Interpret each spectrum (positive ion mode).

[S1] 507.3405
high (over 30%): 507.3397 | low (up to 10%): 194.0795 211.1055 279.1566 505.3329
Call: Ion C26H48N2NaO6+, likely [M+Na]+ of C26H48N2O6; structure open. This ion alone may not settle the call. Elutes at 486 s.
Fragment ions: m/z 194.0795 C8H13NNaO3+; m/z 211.1055 C8H16N2NaO3+; m/z 279.1566 C14H24NaO4+

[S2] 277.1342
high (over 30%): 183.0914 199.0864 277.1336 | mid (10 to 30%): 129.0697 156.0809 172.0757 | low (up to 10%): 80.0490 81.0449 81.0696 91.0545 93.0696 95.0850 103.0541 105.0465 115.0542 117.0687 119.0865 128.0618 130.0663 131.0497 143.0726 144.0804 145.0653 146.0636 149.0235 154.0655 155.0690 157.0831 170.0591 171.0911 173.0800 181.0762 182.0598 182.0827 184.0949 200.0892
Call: Ion formula probably C18H17N2O+. Elutes at 497 s.
Fragment ions: m/z 81.0449 C4H5N2+; m/z 91.0545 C7H7+; m/z 95.0850 C7H11+; m/z 115.0542 C9H7+; m/z 129.0697 C10H9+; m/z 144.0804 C10H10N+; m/z 145.0653 C10H9O+; m/z 154.0655 C11H8N+; m/z 156.0809 C11H10N+; m/z 171.0911 C11H11N2+; m/z 172.0757 C11H10NO+; m/z 181.0762 C12H9N2+ (C6H8O lost); m/z 182.0598 C12H8NO+ (C6H9N lost); m/z 183.0914 C12H11N2+ (C6H6O lost); m/z 199.0864 C12H11N2O+ (C6H6 lost); m/z 277.1336 precursor

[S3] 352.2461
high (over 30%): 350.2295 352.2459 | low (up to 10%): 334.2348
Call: Ion formula probably C18H35NNaO4+. Elutes at 467 s.

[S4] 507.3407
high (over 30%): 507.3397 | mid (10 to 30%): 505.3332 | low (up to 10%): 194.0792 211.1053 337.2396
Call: Ion C26H48N2NaO6+, likely [M+Na]+ of C26H48N2O6; structure open. This ion alone may not settle the call. Elutes at 485 s.
Fragment ions: m/z 194.0792 C8H13NNaO3+; m/z 211.1053 C8H16N2NaO3+; m/z 337.2396 C23H31NO+•

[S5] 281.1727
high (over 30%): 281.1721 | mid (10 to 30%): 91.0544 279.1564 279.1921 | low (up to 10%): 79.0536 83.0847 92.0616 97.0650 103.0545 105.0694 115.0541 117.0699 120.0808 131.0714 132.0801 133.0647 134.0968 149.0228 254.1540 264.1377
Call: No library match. No formula scored well. Low-mass fragments fit 134.0968 C9H12N+, 120.0808 C8H10N+, 105.0694 C8H9+, 97.0650 C6H9O+. Elutes at 471 s.

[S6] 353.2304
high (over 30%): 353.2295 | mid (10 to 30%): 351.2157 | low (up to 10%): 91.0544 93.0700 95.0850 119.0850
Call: Ion formula probably C18H34NaO5+. Elutes at 471 s.

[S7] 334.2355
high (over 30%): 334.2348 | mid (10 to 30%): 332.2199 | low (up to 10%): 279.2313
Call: The ion is C18H33NNaO3+. This ion alone may not settle the call. Elutes at 467 s.

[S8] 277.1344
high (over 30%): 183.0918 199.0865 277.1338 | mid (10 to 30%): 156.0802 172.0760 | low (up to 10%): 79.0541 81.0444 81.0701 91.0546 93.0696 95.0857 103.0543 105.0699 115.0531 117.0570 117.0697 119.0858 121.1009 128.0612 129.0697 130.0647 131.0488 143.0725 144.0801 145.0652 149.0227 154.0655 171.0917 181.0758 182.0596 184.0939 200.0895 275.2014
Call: Ion formula probably C18H17N2O+. Elutes at 496 s.
Fragment ions: m/z 81.0701 C6H9+; m/z 91.0546 C7H7+; m/z 93.0696 C7H9+; m/z 95.0857 C7H11+; m/z 103.0543 C8H7+; m/z 117.0697 C9H9+; m/z 129.0697 C10H9+; m/z 130.0647 C9H8N+; m/z 131.0488 C9H7O+; m/z 144.0801 C10H10N+; m/z 145.0652 C10H9O+; m/z 154.0655 C11H8N+; m/z 156.0802 C11H10N+; m/z 171.0917 C11H11N2+; m/z 172.0760 C11H10NO+; m/z 182.0596 C12H8NO+ (C6H9N lost); m/z 183.0918 C12H11N2+ (C6H6O lost); m/z 199.0865 C12H11N2O+ (C6H6 lost); m/z 277.1338 precursor

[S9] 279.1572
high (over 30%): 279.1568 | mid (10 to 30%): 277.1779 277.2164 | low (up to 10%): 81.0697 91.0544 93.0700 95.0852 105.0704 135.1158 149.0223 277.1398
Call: Ion formula probably C14H24NaO4+. Elutes at 467 s.

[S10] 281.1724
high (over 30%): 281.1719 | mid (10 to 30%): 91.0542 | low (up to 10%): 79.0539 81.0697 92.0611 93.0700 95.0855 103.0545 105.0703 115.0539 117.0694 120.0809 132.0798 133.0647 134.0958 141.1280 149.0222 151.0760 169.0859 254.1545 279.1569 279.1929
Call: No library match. No formula scored well. Low-mass fragments fit 134.0958 C9H12N+, 120.0809 C8H10N+, 117.0694 C9H9+, 95.0855 C7H11+, 81.0697 C6H9+, 79.0539 C6H7+. Elutes at 474 s.

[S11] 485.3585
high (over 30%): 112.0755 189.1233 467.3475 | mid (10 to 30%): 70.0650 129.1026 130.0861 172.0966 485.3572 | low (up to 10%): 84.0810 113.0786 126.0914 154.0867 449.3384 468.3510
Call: Tentatively CC(=O)NCCCCC(NC(=O)CCCCCCCCCCCCCCCCC(=O)O)C(=O)O or a related isomer (C26H48N2O6, [M+H]+). Elutes at 486 s.
Fragment ions: m/z 70.0650 C4H8N+; m/z 112.0755 C6H10NO+; m/z 126.0914 C7H12NO+; m/z 129.1026 C6H13N2O+; m/z 130.0861 C6H12NO2+; m/z 154.0867 C8H12NO2+; m/z 172.0966 C8H14NO3+; m/z 189.1233 C8H17N2O3+; m/z 449.3384 C26H45N2O4+ (2 H2O lost); m/z 467.3475 C26H47N2O5+ (H2O lost); m/z 485.3572 precursor
Structure candidates for C26H48N2O6 [M+H]+, most likely first: CC(=O)NCCCCC(NC(=O)CCCCCCCCCCCCCCCCC(=O)O)C(=O)O: 40%; CC(=O)NC(CCCCNC(=O)CCCCCCCCCCCCCCCCC(=O)O)C(=O)O (in silico): 6%; CCCNC(=O)CCC(NC(=O)CCCCCCCCCCCCCCCCC(=O)O)C(=O)O: 5%; none of these: 49%

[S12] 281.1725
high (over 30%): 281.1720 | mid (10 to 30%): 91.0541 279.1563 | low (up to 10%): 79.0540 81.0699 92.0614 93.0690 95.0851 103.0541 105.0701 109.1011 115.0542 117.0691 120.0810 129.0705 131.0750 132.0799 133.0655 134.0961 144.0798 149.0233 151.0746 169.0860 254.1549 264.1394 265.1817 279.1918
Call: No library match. No formula scored well. Low-mass fragments fit 134.0961 C9H12N+, 120.0810 C8H10N+, 109.1011 C8H13+, 95.0851 C7H11+, 81.0699 C6H9+, 79.0540 C6H7+. Elutes at 472 s.

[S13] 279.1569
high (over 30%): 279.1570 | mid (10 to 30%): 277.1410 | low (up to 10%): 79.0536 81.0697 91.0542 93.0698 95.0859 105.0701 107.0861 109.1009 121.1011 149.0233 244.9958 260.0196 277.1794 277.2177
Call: Ion formula probably C14H24NaO4+. Elutes at 485 s.
Fragment ions: m/z 79.0536 C6H7+; m/z 81.0697 C6H9+; m/z 91.0542 C7H7+; m/z 93.0698 C7H9+; m/z 95.0859 C7H11+; m/z 105.0701 C8H9+; m/z 107.0861 C8H11+; m/z 109.1009 C8H13+; m/z 121.1011 C9H13+; m/z 279.1570 precursor

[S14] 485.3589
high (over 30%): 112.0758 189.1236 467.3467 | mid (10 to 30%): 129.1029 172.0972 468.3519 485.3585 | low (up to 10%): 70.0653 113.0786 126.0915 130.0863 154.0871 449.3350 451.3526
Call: Tentatively CC(=O)NCCCCC(NC(=O)CCCCCCCCCCCCCCCCC(=O)O)C(=O)O or a related isomer (C26H48N2O6, [M+H]+). Elutes at 485 s.
Fragment ions: m/z 70.0653 C4H8N+; m/z 112.0758 C6H10NO+; m/z 126.0915 C7H12NO+; m/z 129.1029 C6H13N2O+; m/z 130.0863 C6H12NO2+; m/z 154.0871 C8H12NO2+; m/z 172.0972 C8H14NO3+; m/z 189.1236 C8H17N2O3+; m/z 467.3467 C26H47N2O5+ (H2O lost); m/z 485.3585 precursor
Structure candidates for C26H48N2O6 [M+H]+, most likely first: CC(=O)NCCCCC(NC(=O)CCCCCCCCCCCCCCCCC(=O)O)C(=O)O: 40%; CC(=O)NC(CCCCNC(=O)CCCCCCCCCCCCCCCCC(=O)O)C(=O)O (in silico): 6%; CCCNC(=O)CCC(NC(=O)CCCCCCCCCCCCCCCCC(=O)O)C(=O)O: 5%; none of these: 49%

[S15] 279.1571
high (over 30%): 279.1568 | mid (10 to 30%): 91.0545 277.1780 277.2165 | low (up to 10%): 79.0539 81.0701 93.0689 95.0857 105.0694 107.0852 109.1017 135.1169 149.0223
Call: Ion formula probably C14H24NaO4+. Elutes at 470 s.
Fragment ions: m/z 79.0539 C6H7+; m/z 81.0701 C6H9+; m/z 91.0545 C7H7+; m/z 93.0689 C7H9+; m/z 95.0857 C7H11+; m/z 105.0694 C8H9+; m/z 107.0852 C8H11+; m/z 109.1017 C8H13+; m/z 135.1169 C10H15+; m/z 279.1568 precursor

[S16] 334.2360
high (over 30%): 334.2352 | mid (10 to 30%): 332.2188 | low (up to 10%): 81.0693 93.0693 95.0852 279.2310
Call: The ion is C18H33NNaO3+. This ion alone may not settle the call. Elutes at 466 s.
Fragment ions: m/z 81.0693 C6H9+; m/z 93.0693 C7H9+; m/z 95.0852 C7H11+; m/z 279.2310 C18H31O2+ (H2NNaO lost); m/z 334.2352 precursor

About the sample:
Organism or sample type: Burkholderia cenocepacia
MS platform: impact II
Preparation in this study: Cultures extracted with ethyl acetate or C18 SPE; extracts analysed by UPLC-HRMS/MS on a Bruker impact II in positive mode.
This injection: method: positive mode, impact II; strain: K56-2; genotype: hmgA mutant (pyomelanin-producing); medium: synthetic CF sputum medium (SCFM2)
Study: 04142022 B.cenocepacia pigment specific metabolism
